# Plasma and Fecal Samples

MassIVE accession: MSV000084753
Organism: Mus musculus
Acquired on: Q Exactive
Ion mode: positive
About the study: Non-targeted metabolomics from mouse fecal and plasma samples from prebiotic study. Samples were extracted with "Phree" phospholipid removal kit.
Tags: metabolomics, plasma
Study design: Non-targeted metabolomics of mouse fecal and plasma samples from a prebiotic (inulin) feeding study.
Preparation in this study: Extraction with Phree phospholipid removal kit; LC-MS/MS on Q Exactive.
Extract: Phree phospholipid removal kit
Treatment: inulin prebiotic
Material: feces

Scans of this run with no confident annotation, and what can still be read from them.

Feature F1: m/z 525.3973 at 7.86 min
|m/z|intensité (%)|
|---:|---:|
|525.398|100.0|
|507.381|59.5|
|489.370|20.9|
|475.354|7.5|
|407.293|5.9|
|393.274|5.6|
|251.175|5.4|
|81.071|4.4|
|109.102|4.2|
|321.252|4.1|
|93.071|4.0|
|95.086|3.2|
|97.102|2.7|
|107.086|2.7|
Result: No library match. No confident formula. Small ions: 109.102 C8H13+, 95.086 C7H11+, 93.071 C7H9+, 81.071 C6H9+.

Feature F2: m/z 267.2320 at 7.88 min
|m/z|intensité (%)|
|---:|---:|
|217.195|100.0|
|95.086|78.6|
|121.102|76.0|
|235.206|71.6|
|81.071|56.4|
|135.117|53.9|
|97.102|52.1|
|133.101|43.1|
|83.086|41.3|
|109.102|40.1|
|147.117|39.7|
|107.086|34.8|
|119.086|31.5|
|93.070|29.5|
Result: Composition C17H31O2+; not identified further. (p = 1.00).
Peak formulas, by exact mass: 81.071 C6H9+; 83.086 C6H11+; 93.070 C7H9+; 95.086 C7H11+; 97.102 C7H13+; 107.086 C8H11+; 109.102 C8H13+; 119.086 C9H11+; 121.102 C9H13+; 133.101 C10H13+; 135.117 C10H15+; 217.195 C16H25+; 235.206 C16H27O+

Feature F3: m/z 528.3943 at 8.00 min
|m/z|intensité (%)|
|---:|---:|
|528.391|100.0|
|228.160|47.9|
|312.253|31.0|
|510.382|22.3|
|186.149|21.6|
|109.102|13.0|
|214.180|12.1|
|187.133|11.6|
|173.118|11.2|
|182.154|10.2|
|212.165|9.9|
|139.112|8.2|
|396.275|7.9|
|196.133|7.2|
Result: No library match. No confident formula. Small ions: 109.102 C8H13+.

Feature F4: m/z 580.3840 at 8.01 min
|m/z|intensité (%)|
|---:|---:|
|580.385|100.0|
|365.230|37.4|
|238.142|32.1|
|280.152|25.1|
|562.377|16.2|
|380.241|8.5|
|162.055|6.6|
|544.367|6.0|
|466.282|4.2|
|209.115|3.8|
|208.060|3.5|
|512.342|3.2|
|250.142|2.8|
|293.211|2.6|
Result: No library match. No confident formula.

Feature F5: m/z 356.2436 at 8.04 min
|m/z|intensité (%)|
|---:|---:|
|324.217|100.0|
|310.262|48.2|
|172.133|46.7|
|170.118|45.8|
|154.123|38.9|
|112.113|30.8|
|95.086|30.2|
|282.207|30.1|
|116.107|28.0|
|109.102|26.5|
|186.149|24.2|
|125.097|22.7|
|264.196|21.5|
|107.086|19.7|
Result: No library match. No confident formula. Neutral losses: CH4O to 324.217. Small ions: 116.107 C6H14NO+, 112.113 C7H14N+, 109.102 C8H13+, 107.086 C8H11+, 95.086 C7H11+.

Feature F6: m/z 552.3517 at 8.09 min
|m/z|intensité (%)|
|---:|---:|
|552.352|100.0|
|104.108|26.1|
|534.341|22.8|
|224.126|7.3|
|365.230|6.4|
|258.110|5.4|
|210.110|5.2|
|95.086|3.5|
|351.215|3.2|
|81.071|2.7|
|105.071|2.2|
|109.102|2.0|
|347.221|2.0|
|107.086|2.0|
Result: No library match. Formula candidates: C28H51NNaO8+ (100% of fragment height). Top candidate: [M+Na]+ of C28H51NO8. Under C28H51NNaO8+: assigned ions: 534.341 C28H49NNaO7+, 365.230 C19H34NaO5+, 351.215 C18H32NaO5+, 347.221 C19H32NaO4+, 224.126 C10H19NNaO3+, 210.110 C9H17NNaO3+, 109.102 C8H13+, 107.086 C8H11+, 105.071 C8H9+, 104.108 C5H14NO+, 95.086 C7H11+, 81.071 C6H9+. Neutral losses: H2O to 534.341.

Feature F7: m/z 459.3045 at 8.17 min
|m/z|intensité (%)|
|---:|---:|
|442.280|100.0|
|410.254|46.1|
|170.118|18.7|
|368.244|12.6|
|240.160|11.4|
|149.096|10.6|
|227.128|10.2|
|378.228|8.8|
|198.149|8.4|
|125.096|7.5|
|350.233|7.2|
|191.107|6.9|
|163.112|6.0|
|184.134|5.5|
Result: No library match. Formula candidates: C23H43N2O7+ (100% of fragment height); C21H44N2NaO7+ (100% of fragment height). Neutral losses: NH3 to 442.280, C3H9NO2 to 368.244.

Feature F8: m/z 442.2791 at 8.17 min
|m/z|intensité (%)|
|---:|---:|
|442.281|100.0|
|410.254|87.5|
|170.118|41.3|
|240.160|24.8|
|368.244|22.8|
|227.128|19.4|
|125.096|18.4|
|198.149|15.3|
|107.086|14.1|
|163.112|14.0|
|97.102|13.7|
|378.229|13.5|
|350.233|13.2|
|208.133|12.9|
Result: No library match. Formula candidates: C23H40NO7+ (100% of fragment height). Neutral losses: CH4O to 410.254. Small ions: 107.086 C8H11+, 97.102 C7H13+.

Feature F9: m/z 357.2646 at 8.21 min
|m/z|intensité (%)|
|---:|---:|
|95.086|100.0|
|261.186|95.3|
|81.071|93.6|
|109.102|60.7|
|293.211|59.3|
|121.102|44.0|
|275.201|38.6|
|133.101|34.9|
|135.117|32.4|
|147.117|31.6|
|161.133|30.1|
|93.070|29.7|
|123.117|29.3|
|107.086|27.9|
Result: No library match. Formula candidates: C21H33N4O+ (94% of fragment height). Small ions: 147.117 C11H15+, 135.117 C10H15+, 133.101 C10H13+, 123.117 C9H15+, 121.102 C9H13+, 109.102 C8H13+, 107.086 C8H11+, 95.086 C7H11+, 93.070 C7H9+, 81.071 C6H9+.

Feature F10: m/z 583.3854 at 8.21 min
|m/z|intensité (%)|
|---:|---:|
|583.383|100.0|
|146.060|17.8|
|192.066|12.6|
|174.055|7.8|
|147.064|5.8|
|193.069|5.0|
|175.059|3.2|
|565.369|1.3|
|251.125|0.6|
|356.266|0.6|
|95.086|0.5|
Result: Composition C30H56NaO9+; not identified further. Another ion of the same compound would help confirm this.

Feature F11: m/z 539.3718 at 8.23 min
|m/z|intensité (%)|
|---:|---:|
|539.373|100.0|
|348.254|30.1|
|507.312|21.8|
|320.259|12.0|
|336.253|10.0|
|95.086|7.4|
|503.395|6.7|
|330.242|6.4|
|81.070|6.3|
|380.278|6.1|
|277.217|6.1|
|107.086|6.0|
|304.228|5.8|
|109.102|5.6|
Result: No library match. No confident formula. Neutral losses: HCl to 503.395. Small ions: 109.102 C8H13+, 107.086 C8H11+, 95.086 C7H11+, 81.070 C6H9+.

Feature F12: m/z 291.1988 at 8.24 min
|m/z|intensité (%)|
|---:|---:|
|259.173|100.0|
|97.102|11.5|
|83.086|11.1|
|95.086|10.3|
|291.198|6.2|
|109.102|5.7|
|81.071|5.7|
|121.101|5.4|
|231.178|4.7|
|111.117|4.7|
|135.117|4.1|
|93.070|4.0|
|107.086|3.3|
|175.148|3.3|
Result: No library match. Formula candidates: C15H31O3S+ (100% of fragment height). Top candidate: [M+H]+ of C15H30O3S. Under C15H31O3S+: assigned ions: 259.173 C14H27O2S+, 231.178 C13H27OS+, 135.117 C10H15+, 121.101 C9H13+, 111.117 C8H15+, 109.102 C8H13+, 97.102 C7H13+, 95.086 C7H11+, 83.086 C6H11+, 81.071 C6H9+. Neutral losses: CH4O to 259.173.

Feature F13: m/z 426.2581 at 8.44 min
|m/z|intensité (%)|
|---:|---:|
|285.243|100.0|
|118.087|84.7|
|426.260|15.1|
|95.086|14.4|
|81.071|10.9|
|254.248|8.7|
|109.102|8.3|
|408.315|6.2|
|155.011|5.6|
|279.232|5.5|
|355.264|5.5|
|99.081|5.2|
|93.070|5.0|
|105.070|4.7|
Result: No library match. No confident formula. Small ions: 118.087 C5H12NO2+, 109.102 C8H13+, 95.086 C7H11+, 81.071 C6H9+.

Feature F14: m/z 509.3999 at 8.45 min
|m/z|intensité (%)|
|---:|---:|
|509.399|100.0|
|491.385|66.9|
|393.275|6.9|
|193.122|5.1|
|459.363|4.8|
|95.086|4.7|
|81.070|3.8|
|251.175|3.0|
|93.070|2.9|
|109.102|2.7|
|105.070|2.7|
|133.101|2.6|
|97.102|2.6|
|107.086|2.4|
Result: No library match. No confident formula. Small ions: 95.086 C7H11+, 81.070 C6H9+.

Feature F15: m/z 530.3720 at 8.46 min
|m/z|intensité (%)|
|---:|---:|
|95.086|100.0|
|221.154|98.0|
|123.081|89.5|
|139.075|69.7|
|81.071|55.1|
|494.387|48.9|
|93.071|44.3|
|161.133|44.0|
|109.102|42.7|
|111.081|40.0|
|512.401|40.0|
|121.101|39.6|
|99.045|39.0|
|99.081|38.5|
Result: Tentative composition C28H52NO8+. Another ion of the same compound would help confirm this. (p = 0.65).
Peak formulas, by exact mass: 81.071 C6H9+; 93.071 C7H9+; 95.086 C7H11+; 99.045 C5H7O2+; 99.081 C6H11O+; 109.102 C8H13+; 111.081 C7H11O+; 121.101 C9H13+; 123.081 C8H11O+; 139.075 C8H11O2+; 161.133 C12H17+; 221.154 C14H21O2+
